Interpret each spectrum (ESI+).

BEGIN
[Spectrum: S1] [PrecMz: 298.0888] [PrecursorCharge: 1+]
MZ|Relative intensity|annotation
67.0034|50|H3O4+
70.0655|92|C4H8N+
72.0812|52|C4H10N+
84.0807|154|C5H10N+
87.0529|48|
89.9231|62|
101.0601|103|C5H9O2+
102.0568|51|
163.0855|71|
181.0970|126|
208.0578|67|C8H11NNaO4+ (loss of C3H6O3)
226.0700|294|C10H12NO5+ (loss of CH5NaO2)
298.0898|1000|C11H17NNaO7+ (precursor)
END
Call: Best ion formula, uncertain: C11H17NNaO7+. tR 29 s.
Chance of each structure for C11H17NO7 [M+Na]+: CC(O)=NC1C2OCC(O2)C(O)C1OC(C)C(=O)O: 14% | other: 86%

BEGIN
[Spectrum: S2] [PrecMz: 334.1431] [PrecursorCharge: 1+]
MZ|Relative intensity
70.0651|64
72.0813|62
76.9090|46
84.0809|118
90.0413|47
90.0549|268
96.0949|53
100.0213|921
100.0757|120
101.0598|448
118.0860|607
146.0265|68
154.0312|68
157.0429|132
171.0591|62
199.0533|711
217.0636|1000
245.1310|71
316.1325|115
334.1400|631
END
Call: Candidate ion formulas, none certain: C13H24N3O5S+, score 0.08. Neutral losses: H2O to 316.1325. Low-mass fragments fit 118.0860 C5H12NO2+, 101.0598 C5H9O2+, 100.0757 C5H10NO+, 90.0549 C3H8NO2+, 84.0809 C5H10N+, 72.0813 C4H10N+, 70.0651 C4H8N+. tR 29 s.

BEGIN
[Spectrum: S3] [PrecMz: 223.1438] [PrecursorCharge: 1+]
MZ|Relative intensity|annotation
54.0268|27|
55.0546|281|C4H7+
56.9652|267|
59.0809|32|
67.9297|31|
70.0654|41|C4H8N+
83.0492|50|C5H7O+
84.0809|47|C5H10N+
95.9452|31|
101.0596|615|C5H9O2+
112.1121|39|C7H14N+
119.0492|37|C8H7O+
121.0646|39|C8H9O+
123.0914|615|C7H11N2+
124.0388|42|C6H6NO2+ (loss of C6H13N)
178.0860|63|C10H12NO2+ (loss of C2H7N)
197.9906|33|
201.0182|34|
205.0972|134|
223.1436|1000|C12H19N2O2+ (precursor)
END
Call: Best ion formula, uncertain: C12H19N2O2+. tR 29 s.

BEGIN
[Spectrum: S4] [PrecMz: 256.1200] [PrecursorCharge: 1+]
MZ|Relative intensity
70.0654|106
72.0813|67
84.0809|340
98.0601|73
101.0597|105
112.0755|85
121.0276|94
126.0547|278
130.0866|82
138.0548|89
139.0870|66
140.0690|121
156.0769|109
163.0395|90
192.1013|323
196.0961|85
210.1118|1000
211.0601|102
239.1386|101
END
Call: Low-mass fragments fit 139.0870 C7H11N2O+, 130.0866 C6H12NO2+, 112.0755 C6H10NO+, 98.0601 C5H8NO+, 84.0809 C5H10N+, 72.0813 C4H10N+, 70.0654 C4H8N+. tR 29 s.

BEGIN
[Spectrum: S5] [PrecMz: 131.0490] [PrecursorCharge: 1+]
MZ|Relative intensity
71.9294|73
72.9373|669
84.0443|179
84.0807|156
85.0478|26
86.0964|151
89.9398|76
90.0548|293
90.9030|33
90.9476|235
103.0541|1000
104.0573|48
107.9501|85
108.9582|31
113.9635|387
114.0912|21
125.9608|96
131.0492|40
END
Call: Neutral losses: CO to 103.0541. Low-mass fragments fit 103.0541 C8H7+, 84.0807 C5H10N+. tR 30 s.

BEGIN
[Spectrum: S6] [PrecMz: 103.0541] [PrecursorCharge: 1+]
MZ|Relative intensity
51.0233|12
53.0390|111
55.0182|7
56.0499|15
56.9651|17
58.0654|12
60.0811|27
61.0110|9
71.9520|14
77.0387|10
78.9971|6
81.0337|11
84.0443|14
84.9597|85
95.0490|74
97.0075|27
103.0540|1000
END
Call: Ion formula C8H7+; adduct and structure open. This scan alone may not settle the call. tR 30 s.

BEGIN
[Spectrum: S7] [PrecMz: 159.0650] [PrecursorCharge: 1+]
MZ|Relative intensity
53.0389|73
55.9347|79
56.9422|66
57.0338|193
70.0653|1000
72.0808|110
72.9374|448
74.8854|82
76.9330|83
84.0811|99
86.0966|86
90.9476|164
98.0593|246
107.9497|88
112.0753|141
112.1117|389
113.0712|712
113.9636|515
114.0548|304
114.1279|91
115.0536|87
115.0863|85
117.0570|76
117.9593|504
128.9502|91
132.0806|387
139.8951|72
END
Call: Low-mass fragments fit 114.0548 C5H8NO2+, 113.0712 C5H9N2O+, 57.0338 C3H5O+, 53.0389 C4H5+. tR 31 s.

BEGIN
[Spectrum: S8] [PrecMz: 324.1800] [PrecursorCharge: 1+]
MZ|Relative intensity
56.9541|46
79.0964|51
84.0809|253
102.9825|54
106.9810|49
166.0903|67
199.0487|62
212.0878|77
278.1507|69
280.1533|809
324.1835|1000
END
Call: Candidate ion formulas, none certain: C17H26NO5+, score 0.49. Low-mass fragments fit 84.0809 C5H10N+. tR 32 s.

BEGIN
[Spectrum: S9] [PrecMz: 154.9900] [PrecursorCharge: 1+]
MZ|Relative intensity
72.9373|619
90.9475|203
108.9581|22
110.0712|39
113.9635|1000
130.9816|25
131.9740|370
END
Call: Reads as inorganic or metal-containing ion. tR 32 s.

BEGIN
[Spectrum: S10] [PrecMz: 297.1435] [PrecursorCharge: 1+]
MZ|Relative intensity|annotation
59.9792|20|
70.0655|55|C4H8N+
84.0809|124|C5H10N+
86.0965|32|C5H12N+
101.0600|35|C5H9O2+
126.0548|63|C6H8NO2+
152.0699|27|C8H10NO2+
192.1013|460|C11H14NO2+
194.1181|107|C11H16NO2+
210.1127|55|C11H16NO3+ (loss of C3H5NO2)
234.1122|49|C13H16NO3+ (loss of CH5NO2)
255.1339|126|C12H19N2O4+ (loss of C2H2O)
262.1085|50|
264.8305|28|
280.1194|47|
297.1439|1000|C14H21N2O5+ (precursor)
END
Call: Ion formula C14H21N2O5+; adduct and structure open. This scan alone may not settle the call. tR 32 s.
Chance of each structure for C14H20N2O5 [M+H]+: CC(=O)NC(CCCCn1cc(O)c(=O)cc1C)C(=O)O (in silico): 10% | CC(=O)NC(CCCCn1ccc(=O)c(O)c1C)C(=O)O (in silico): 4% | CC(=O)NC(CCCCNCC(=O)c1ccco1)C(=O)O (in silico): 4% | other: 82%

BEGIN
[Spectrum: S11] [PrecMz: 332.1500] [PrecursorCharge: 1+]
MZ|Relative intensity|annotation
55.0547|32|C4H7+
70.0650|27|C4H8N+
84.0808|109|C5H10N+
86.0964|44|C5H12N+
101.0596|51|C5H9O2+
114.0661|42|
232.0953|195|
246.1123|31|C14H16NO3+ (loss of C4H6O2)
271.1214|35|
273.0240|34|
301.1293|54|C17H19NO4+•
332.1483|1000|C18H22NO5+ (precursor)
END
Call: Best ion formula, uncertain: C18H22NO5+. This scan alone may not settle the call. tR 33 s.
Chance of each structure for C18H21NO5 [M+H]+: Undulatine, COc1c2c(cc3c1OCO3)C13CCN(C2)C1CC(OC)C1OC13: 24% | other: 76%

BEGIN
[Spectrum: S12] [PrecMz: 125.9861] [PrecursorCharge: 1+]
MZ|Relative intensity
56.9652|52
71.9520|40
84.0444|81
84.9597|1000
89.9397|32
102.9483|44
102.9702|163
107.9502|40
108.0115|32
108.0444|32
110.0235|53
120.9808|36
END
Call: Probably not a sample metabolite as such: calcium adduct ion, CaC3H4NO2+. tR 33 s.

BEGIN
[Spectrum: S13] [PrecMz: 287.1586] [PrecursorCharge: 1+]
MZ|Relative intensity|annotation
70.0655|143|C4H8N+
78.0678|53|
79.8757|61|
84.0809|132|C5H10N+
114.0664|366|
125.8876|72|
287.1595|1000|C13H23N2O5+ (precursor)
END
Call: Best ion formula, uncertain: C13H23N2O5+. This scan alone may not settle the call. tR 33 s.

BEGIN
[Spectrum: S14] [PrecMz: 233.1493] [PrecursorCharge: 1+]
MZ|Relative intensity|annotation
56.0498|52|C3H6N+
72.0813|47|C4H10N+
74.0602|1000|C3H8NO+
84.9598|91|
86.0964|237|C5H12N+
101.0597|55|C5H9O2+
107.1410|51|
132.1018|101|C6H14NO2+
156.1030|68|
177.1404|61|
187.1436|71|C9H19N2O2+ (loss of CH2O2)
193.8142|52|
END
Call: Likely formula C10H20N2O4 ([M+H]+, ion C10H21N2O4+). Likely class: Carboxylic acids and derivatives. tR 35 s.
Chance of each structure for C10H20N2O4 [M+H]+: Threonylleucine, CC(C)CC(NC(=O)C(N)C(C)O)C(=O)O: 30% | Thr-Ile, CCC(C)C(NC(=O)C(N)C(C)O)C(=O)O: 10% | other: 60%

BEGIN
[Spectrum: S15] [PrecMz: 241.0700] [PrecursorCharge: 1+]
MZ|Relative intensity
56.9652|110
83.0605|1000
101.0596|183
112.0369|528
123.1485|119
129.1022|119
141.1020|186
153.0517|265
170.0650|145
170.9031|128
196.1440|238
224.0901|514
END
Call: Low-mass fragments fit 101.0596 C5H9O2+, 83.0605 C4H7N2+. tR 35 s.

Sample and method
Organism or sample type: Rattus
Acquired on: Q Exactive
Preparation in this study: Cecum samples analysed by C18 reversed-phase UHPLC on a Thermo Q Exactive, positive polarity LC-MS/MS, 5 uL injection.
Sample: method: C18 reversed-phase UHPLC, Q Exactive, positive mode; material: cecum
Data set: SEED - Rat Cecum
Keywords: SEED, CMI, rat, cecum
